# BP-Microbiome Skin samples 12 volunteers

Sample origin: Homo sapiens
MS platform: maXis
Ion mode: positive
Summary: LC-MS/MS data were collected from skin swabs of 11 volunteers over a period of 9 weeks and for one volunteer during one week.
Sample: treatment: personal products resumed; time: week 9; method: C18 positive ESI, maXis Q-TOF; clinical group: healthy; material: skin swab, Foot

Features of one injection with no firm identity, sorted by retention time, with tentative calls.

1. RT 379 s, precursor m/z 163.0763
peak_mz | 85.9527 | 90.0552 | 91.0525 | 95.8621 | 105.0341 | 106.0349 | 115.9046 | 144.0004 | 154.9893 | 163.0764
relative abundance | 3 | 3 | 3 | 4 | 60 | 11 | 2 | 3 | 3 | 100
annotation | - | - | - | - | C7H5O+ (C3H6O lost) | - | - | - | - | C10H11O2+ (precursor)
What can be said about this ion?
The ion is C10H11O2+. A better scan would help confirm this. (p = 0.98).
Possible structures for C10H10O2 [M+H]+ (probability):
- Allyl benzoate, C=CCOC(=O)c1ccccc1: 0.26
- Benzoylacetone, CC(=O)CC(=O)c1ccccc1: 0.16
- cyclopropyl benzoate, O=C(OC1CC1)c1ccccc1: 0.05
- 2-(oxiran-2-yl)-1-phenylethanone, O=C(CC1CO1)c1ccccc1: 0.03
- other: 0.50

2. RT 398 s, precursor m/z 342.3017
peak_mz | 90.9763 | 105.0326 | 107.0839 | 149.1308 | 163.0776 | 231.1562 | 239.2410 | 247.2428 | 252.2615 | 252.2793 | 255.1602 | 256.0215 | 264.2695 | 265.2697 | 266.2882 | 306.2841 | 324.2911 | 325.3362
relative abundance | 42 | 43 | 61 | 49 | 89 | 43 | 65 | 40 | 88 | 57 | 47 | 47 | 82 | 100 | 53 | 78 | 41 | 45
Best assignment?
The ion is C20H40NO3+. A better scan would help confirm this. Much of the strong signal is not assigned to this ion.

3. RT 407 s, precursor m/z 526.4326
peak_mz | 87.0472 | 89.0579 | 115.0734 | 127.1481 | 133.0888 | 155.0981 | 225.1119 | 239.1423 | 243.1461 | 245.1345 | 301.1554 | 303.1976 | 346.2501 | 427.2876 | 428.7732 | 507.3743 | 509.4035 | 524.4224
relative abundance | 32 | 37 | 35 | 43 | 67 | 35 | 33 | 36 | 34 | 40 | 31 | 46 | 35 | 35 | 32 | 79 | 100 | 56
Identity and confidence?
Tentative composition C27H60NO8+. A better scan would help confirm this. Much of the strong signal is not assigned to this ion.

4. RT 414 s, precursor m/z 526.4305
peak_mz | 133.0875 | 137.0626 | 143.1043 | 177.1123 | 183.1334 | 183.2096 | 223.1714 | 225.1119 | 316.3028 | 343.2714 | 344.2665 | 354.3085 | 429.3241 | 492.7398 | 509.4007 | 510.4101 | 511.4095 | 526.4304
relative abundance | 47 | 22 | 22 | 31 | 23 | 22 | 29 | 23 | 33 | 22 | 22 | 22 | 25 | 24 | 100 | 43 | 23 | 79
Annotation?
Tentative composition C27H60NO8+. A better scan would help confirm this.

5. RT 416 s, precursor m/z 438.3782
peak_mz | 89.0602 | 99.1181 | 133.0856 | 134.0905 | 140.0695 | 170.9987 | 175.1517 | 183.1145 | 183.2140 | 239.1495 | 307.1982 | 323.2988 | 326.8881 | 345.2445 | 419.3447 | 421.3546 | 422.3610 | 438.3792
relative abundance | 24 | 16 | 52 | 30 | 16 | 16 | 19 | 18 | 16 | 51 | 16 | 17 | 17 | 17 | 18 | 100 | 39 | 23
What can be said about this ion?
The ion is C23H52NO6+. A better scan would help confirm this.

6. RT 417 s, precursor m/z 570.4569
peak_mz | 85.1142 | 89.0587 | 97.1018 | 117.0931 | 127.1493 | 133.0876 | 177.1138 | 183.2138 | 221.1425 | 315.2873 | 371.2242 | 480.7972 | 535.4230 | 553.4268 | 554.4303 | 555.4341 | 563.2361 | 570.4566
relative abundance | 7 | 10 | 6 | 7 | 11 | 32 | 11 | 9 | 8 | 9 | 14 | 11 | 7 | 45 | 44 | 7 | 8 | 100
annotation | - | C4H9O2+ | C7H13+ | - | C9H19+ | - | - | - | - | - | C16H35O9+ | - | C29H59O8+ (H2O + NH3 lost) | C29H61O9+ (NH3 lost) | C28H60NO9+ (CH4 lost) | - | - | C29H64NO9+ (precursor)
Annotation?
Tentative composition C29H64NO9+. The call may need more than this one scan. (p = 0.59)

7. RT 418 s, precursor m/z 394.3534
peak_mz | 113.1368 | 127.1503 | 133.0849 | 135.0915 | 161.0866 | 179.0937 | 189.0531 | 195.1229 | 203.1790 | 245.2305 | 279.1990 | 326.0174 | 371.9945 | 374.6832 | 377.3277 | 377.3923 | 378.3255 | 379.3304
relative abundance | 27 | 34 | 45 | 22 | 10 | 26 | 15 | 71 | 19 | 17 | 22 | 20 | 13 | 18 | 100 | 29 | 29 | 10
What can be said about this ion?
The ion is C21H48NO5+. A better scan would help confirm this.

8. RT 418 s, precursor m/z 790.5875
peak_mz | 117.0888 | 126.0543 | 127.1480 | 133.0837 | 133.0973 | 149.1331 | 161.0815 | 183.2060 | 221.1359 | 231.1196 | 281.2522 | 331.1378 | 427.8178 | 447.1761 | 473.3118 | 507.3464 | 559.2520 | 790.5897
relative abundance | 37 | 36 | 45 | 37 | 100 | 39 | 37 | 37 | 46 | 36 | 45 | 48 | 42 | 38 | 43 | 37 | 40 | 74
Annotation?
Tentative composition C39H84NO14+. The call may need more than this one scan. Much of the strong signal is not assigned to this ion.

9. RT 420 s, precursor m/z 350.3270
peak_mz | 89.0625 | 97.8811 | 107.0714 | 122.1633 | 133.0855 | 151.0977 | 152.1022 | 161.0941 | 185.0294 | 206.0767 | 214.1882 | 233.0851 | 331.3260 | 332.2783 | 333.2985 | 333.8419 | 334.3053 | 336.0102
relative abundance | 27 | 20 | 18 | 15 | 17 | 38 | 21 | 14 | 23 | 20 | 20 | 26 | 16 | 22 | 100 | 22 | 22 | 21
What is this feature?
Tentatively 2-[2-(2-tridecoxyethoxy)ethoxy]ethanol, CCCCCCCCCCCCCOCCOCCOCCO or a related isomer (C19H40O4, [M+NH4]+). Much of the strong signal is not assigned to this ion.

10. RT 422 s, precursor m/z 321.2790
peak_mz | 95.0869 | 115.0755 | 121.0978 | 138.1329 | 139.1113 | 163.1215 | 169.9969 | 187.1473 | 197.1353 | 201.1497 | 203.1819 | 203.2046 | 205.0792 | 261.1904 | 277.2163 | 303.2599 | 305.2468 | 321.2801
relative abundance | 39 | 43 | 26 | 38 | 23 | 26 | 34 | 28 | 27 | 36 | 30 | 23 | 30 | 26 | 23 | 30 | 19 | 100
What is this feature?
Tentative composition C21H37O2+. Much of the strong signal is not assigned to this ion.

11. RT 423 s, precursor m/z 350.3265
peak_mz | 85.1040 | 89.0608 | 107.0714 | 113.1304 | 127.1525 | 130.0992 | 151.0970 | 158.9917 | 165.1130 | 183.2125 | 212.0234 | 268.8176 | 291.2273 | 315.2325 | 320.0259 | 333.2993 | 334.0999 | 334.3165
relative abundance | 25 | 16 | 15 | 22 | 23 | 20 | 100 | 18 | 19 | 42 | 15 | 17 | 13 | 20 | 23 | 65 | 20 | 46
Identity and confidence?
Tentative composition C19H44NO4+.

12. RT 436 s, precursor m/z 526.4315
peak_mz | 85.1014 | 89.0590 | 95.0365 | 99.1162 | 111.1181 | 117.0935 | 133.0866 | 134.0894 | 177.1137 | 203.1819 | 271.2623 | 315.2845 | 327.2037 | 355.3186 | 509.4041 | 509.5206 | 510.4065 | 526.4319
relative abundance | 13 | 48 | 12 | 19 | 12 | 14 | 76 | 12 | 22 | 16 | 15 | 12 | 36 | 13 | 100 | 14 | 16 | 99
annotation | C6H13+ | - | - | C7H15+ | C8H15+ | - | - | - | - | - | C17H35O2+ | - | C14H31O8+ | - | C27H57O8+ (NH3 lost) | - | - | C27H60NO8+ (precursor)
What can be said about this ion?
Tentative composition C27H60NO8+. Likely class: Organooxygen compounds. A better scan would help confirm this. (p = 0.90)

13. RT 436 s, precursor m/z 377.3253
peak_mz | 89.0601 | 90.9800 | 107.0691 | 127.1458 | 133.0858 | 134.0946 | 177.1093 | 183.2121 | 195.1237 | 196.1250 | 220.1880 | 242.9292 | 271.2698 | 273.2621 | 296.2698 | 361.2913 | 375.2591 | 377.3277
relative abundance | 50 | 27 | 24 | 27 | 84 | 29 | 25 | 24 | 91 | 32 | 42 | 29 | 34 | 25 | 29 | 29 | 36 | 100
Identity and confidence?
Tentative composition C21H45O5+.

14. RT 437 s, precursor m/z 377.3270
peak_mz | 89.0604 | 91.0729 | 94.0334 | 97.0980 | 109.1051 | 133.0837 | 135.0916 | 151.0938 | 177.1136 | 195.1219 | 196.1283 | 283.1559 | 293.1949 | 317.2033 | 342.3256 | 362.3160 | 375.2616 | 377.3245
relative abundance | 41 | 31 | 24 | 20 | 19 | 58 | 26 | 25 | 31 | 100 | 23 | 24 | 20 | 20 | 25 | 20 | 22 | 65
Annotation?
Likely formula C21H44O5 ([M+H]+, ion C21H45O5+). Much of the strong signal is not assigned to this ion.

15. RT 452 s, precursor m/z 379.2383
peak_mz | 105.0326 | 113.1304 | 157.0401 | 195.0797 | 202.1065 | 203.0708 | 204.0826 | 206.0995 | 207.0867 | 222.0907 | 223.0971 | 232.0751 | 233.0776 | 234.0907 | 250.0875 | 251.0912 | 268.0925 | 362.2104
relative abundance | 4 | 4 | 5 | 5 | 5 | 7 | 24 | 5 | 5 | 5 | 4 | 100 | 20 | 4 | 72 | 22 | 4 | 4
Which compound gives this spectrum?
Tentatively Octocrylene, CCCCC(CC)COC(=O)C(C#N)=C(c1ccccc1)c1ccccc1 (C24H27NO2, [M+NH4]+). Much of the strong signal is not assigned to this ion.
